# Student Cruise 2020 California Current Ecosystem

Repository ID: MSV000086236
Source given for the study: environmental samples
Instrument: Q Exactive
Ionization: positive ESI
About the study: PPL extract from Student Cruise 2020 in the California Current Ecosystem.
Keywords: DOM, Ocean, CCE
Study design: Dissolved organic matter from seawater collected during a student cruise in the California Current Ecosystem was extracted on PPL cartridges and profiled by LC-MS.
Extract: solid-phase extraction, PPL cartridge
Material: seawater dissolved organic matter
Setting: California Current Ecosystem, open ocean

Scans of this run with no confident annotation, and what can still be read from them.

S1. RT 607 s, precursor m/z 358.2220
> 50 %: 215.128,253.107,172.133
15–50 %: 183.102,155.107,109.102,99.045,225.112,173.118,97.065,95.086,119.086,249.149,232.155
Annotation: Ion formula probably C18H32NO6+. This scan alone may not settle the call.
Assigned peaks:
95.086 = C7H11+
97.065 = C6H9O+
99.045 = C5H7O2+
109.102 = C8H13+
119.086 = C9H11+
155.107 = C9H15O2+
172.133 = C9H18NO2+
173.118 = C9H17O3+
183.102 = C10H15O3+
215.128 = C11H19O4+
225.112 = C12H17O4+
232.155 = C11H22NO4+
249.149 = C15H21O3+

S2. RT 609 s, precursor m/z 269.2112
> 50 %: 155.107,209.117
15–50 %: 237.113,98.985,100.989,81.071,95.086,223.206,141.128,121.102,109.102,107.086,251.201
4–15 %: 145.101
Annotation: Tentatively the lipid FA 16:2;O (C16H28O3, [M+H]+).
Assigned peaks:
81.071 = C6H9+
95.086 = C7H11+
107.086 = C8H11+
109.102 = C8H13+
121.102 = C9H13+
141.128 = C9H17O+
145.101 = C11H13+
155.107 = C9H15O2+
223.206 = C15H27O+
251.201 = C16H27O2+

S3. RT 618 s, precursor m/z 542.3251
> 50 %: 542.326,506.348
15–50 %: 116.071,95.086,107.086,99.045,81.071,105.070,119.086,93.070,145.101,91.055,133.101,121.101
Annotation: Small ions: 121.101 C9H13+, 119.086 C9H11+, 116.071 C5H10NO2+, 107.086 C8H11+, 105.070 C8H9+, 99.045 C5H7O2+, 95.086 C7H11+, 93.070 C7H9+, 91.055 C7H7+, 81.071 C6H9+. No confident formula. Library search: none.

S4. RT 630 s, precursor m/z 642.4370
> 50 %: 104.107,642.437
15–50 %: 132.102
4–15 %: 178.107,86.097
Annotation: Ion formula probably C38H60NO7+.
Ranked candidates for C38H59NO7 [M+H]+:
CCC=CCC=CCC=CCC=CCC=CCC=CCC=CCC=CCCC(=O)OCC(O)COC(OCC[N+](C)(C)C)C(=O)[O-] (in silico) 0.14
other 0.86
Assigned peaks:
86.097 = C5H12N+
104.107 = C5H14NO+
132.102 = C6H14NO2+
178.107 = C7H16NO4+
642.437 = C38H60NO7+ (precursor)

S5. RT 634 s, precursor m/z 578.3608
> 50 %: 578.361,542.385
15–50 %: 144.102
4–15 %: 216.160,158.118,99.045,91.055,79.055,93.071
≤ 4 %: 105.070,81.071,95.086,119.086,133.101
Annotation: Neutral losses: HCl to 542.385. Small ions: 158.118 C8H16NO2+, 144.102 C7H14NO2+, 105.070 C8H9+, 99.045 C5H7O2+, 93.071 C7H9+, 91.055 C7H7+, 79.055 C6H7+. No confident formula. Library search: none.

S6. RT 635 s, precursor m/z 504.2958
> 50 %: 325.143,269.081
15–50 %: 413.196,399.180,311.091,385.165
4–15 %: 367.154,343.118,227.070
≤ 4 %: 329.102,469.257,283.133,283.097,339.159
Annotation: Ion formula probably C28H42NO7+. This ion alone may not settle the call. Much of the strong signal is not assigned to this ion.

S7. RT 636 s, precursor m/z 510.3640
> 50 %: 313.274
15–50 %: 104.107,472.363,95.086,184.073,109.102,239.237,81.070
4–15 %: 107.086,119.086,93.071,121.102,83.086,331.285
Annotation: Ion formula probably C25H52NO9+.
Assigned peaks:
81.070 = C6H9+
83.086 = C6H11+
93.071 = C7H9+
95.086 = C7H11+
107.086 = C8H11+
109.102 = C8H13+
119.086 = C9H11+
121.102 = C9H13+
184.073 = C9H12O4+•
239.237 = C16H31O+
313.274 = C19H37O3+
331.285 = C19H39O4+

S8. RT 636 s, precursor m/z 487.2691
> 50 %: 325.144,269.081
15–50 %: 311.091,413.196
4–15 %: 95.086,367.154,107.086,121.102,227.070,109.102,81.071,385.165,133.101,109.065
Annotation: C28H39O7+; most likely C28H38O7 as [M+H]+. No structure assigned.
Assigned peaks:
81.071 = C6H9+
95.086 = C7H11+
107.086 = C8H11+
109.065 = C7H9O+
109.102 = C8H13+
121.102 = C9H13+
227.070 = C14H11O3+
269.081 = C16H13O4+
325.144 = C20H21O4+
385.165 = C22H25O6+

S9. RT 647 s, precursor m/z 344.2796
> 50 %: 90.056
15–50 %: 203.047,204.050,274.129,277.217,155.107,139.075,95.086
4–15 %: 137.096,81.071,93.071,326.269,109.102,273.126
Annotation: Ion formula probably C19H38NO4+.
Assigned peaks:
81.071 = C6H9+
90.056 = C3H8NO2+
93.071 = C7H9+
95.086 = C7H11+
109.102 = C8H13+
137.096 = C9H13O+
139.075 = C8H11O2+
155.107 = C9H15O2+
277.217 = C18H29O2+
326.269 = C19H36NO3+

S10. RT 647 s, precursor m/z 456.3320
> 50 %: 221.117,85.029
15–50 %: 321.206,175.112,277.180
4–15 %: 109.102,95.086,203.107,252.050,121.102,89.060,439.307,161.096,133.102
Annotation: Ion formula probably C25H46NO6+.
Assigned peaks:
85.029 = C4H5O2+
95.086 = C7H11+
109.102 = C8H13+
121.102 = C9H13+
161.096 = C11H13O+
175.112 = C12H15O+
203.107 = C13H15O2+
221.117 = C13H17O3+
439.307 = C25H43O6+

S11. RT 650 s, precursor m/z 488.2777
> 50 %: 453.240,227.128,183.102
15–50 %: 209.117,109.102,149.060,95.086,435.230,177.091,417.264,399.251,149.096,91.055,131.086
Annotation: Small ions: 149.096 C10H13O+, 131.086 C10H11+, 109.102 C8H13+, 95.086 C7H11+, 91.055 C7H7+. No confident formula. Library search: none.

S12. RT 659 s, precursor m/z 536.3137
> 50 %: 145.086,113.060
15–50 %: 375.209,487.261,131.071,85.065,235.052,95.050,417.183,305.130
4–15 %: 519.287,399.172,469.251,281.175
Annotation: Small ions: 145.086 C7H13O3+, 131.071 C6H11O3+, 113.060 C6H9O2+, 95.050 C6H7O+, 85.065 C5H9O+. No confident formula. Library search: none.

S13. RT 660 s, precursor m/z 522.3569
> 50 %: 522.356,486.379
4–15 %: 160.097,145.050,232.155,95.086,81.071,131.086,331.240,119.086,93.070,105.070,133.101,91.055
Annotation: Small ions: 160.097 C7H14NO3+, 145.050 C6H9O4+, 131.086 C10H11+, 119.086 C9H11+, 105.070 C8H9+, 95.086 C7H11+, 93.070 C7H9+, 91.055 C7H7+, 81.071 C6H9+. No confident formula. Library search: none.

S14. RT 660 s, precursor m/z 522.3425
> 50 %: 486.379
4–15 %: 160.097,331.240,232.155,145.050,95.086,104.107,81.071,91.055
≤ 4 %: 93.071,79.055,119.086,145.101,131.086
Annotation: The ion is C29H48NO7+. This scan alone may not settle the call.

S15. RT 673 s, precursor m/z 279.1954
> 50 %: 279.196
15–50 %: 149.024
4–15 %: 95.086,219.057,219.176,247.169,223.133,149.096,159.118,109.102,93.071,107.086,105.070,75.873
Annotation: C17H27O3+; most likely C17H26O3 as [M+H]+. No structure assigned.

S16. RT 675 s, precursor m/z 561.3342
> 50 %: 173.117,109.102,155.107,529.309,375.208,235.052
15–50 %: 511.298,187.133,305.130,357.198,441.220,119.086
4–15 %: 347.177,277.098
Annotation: Neutral losses: CH4O to 529.309. Small ions: 173.117 C9H17O3+, 155.107 C9H15O2+, 119.086 C9H11+, 109.102 C8H13+. No confident formula. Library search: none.

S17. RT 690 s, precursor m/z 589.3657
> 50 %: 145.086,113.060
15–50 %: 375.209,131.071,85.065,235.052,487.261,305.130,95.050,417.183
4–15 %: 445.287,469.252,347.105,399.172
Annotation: Small ions: 145.086 C7H13O3+, 131.071 C6H11O3+, 113.060 C6H9O2+, 95.050 C6H7O+, 85.065 C5H9O+. No confident formula. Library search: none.

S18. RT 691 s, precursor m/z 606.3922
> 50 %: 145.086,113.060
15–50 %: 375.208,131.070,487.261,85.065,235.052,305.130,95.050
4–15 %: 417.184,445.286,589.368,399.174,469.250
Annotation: Small ions: 145.086 C7H13O3+, 131.070 C6H11O3+, 113.060 C6H9O2+, 95.050 C6H7O+, 85.065 C5H9O+. No confident formula. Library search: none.

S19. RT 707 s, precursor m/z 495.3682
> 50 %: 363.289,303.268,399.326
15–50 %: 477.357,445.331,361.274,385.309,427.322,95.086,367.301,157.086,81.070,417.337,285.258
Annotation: C29H51O6+; most likely C29H50O6 as [M+H]+. No structure assigned.
Assigned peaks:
81.070 = C6H9+
95.086 = C7H11+
157.086 = C8H13O3+
285.258 = C21H33+
361.274 = C23H37O3+
367.301 = C26H39O+
399.326 = C27H43O2+
417.337 = C27H45O3+
427.322 = C28H43O3+

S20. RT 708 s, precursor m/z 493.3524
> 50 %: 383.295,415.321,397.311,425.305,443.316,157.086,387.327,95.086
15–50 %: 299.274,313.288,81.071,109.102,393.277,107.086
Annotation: C29H49O6+; most likely C29H48O6 as [M+H]+. No structure assigned.
Assigned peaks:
81.071 = C6H9+
95.086 = C7H11+
107.086 = C8H11+
109.102 = C8H13+
157.086 = C8H13O3+
299.274 = C22H35+
383.295 = C26H39O2+
387.327 = C26H43O2+
397.311 = C27H41O2+
415.321 = C27H43O3+
425.305 = C28H41O3+
443.316 = C28H43O4+

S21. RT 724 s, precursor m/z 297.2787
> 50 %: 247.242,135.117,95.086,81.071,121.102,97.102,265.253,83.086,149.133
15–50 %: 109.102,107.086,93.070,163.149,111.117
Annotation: C19H37O2+; most likely C19H36O2 as [M+H]+. No structure assigned. Class: Fatty Acyls.
Assigned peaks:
81.071 = C6H9+
83.086 = C6H11+
93.070 = C7H9+
95.086 = C7H11+
97.102 = C7H13+
107.086 = C8H11+
109.102 = C8H13+
111.117 = C8H15+
121.102 = C9H13+
135.117 = C10H15+
149.133 = C11H17+
163.149 = C12H19+
247.242 = C18H31+
265.253 = C18H33O+

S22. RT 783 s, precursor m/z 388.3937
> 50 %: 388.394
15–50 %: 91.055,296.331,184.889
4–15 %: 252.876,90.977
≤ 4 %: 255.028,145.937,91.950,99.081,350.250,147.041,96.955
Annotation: [M]+ of C27H50N; a weak lead is N-Benzyldimethylstearyl ammonium, CCCCCCCCCCCCCCCCCC[N+](C)(C)Cc1ccccc1 or something close to it. This spectrum alone may not be enough to confirm it.
Ranked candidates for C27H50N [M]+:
N-Benzyldimethylstearyl ammonium, CCCCCCCCCCCCCCCCCC[N+](C)(C)Cc1ccccc1 0.63
other 0.37
Assigned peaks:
91.055 = C7H7+
296.331 = C20H42N+
388.394 = C27H50N+ (precursor)
